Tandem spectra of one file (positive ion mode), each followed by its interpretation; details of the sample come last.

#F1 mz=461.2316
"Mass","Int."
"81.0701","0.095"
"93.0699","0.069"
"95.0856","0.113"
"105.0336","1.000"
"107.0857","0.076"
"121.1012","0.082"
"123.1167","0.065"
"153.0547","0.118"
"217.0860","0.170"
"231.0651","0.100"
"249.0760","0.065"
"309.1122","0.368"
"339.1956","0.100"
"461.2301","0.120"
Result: Tentative composition C27H34NaO5+. This ion alone may not settle the call. tR 345 s.
Peak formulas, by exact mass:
- 81.0701 C6H9+
- 93.0699 C7H9+
- 95.0856 C7H11+
- 105.0336 C7H5O+
- 107.0857 C8H11+
- 123.1167 C9H15+
- 153.0547 C8H9O3+
- 217.0860 C13H13O3+
- 231.0651 C13H11O4+
- 249.0760 C13H13O5+
- 309.1122 C19H17O4+
- 339.1956 C22H27O3+
- 461.2301 precursor

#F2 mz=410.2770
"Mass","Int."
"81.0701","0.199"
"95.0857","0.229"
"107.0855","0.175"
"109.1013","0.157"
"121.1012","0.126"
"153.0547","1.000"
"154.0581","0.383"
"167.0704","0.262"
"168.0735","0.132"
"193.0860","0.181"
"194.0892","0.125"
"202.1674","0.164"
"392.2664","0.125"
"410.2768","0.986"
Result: Neutral losses: H2O to 392.2664. By mass alone: 167.0704 C9H11O3+, 153.0547 C8H9O3+, 109.1013 C8H13+, 107.0855 C8H11+, 95.0857 C7H11+, 81.0701 C6H9+. tR 367 s.

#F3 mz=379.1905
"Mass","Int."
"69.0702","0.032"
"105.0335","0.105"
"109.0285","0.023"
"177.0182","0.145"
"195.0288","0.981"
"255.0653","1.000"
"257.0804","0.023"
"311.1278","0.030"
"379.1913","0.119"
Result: Tentative composition C24H27O4+. tR 363 s.
Peak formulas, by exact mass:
- 105.0335 C7H5O+
- 177.0182 C9H5O4+
- 255.0653 C15H11O4+
- 379.1913 precursor

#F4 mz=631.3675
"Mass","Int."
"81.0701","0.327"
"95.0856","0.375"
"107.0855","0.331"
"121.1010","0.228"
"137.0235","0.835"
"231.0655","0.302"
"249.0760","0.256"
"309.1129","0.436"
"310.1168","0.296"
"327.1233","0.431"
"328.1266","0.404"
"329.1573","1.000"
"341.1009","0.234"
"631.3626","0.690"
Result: By mass alone: 107.0855 C8H11+, 95.0856 C7H11+, 81.0701 C6H9+. tR 357 s.

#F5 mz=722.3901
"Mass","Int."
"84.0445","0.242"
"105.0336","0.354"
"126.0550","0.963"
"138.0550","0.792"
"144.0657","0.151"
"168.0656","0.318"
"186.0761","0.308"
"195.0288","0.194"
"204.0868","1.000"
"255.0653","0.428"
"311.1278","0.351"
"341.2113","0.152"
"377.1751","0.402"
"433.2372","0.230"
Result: C41H56NO10+; most likely C41H55NO10 as [M+H]+. No structure assigned. tR 345 s.
Peak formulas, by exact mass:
- 84.0445 C4H6NO+
- 105.0336 C7H5O+
- 126.0550 C6H8NO2+
- 138.0550 C7H8NO2+
- 144.0657 C6H10NO3+
- 168.0656 C8H10NO3+
- 186.0761 C8H12NO4+
- 195.0288 C9H7O5+
- 204.0868 C8H14NO5+
- 255.0653 C15H11O4+
- 311.1278 C19H19O4+
- 341.2113 C22H29O3+
- 377.1751 C24H25O4+
- 433.2372 C28H33O4+

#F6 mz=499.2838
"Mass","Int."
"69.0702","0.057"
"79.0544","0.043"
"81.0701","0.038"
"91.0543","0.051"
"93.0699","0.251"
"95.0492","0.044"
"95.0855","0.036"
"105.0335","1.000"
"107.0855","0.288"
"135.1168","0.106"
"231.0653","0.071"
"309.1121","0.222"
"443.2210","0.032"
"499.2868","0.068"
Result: Tentative composition C33H39O4+. This ion alone may not settle the call. tR 343 s.
Peak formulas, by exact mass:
- 69.0702 C5H9+
- 79.0544 C6H7+
- 91.0543 C7H7+
- 93.0699 C7H9+
- 95.0492 C6H7O+
- 105.0335 C7H5O+
- 107.0855 C8H11+
- 231.0653 C13H11O4+
- 309.1121 C19H17O4+
- 499.2868 precursor

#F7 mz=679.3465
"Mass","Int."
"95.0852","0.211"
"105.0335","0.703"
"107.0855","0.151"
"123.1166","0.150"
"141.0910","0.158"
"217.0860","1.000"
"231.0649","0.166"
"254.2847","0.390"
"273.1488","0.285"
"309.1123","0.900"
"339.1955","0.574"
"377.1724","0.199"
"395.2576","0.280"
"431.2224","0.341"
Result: By mass alone: 141.0910 C8H13O2+, 123.1166 C9H15+, 107.0855 C8H11+, 95.0852 C7H11+. tR 353 s.

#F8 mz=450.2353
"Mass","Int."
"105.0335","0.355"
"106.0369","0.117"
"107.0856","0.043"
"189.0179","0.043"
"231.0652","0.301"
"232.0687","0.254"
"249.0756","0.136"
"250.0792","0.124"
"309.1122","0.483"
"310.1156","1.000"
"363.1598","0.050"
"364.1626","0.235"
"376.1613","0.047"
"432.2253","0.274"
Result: The ion is C28H33O5+. What was isolated is the M+1 isotope of that ion. tR 344 s.

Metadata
Source given for the study: environmental samples
MS platform: Q Exactive
Sample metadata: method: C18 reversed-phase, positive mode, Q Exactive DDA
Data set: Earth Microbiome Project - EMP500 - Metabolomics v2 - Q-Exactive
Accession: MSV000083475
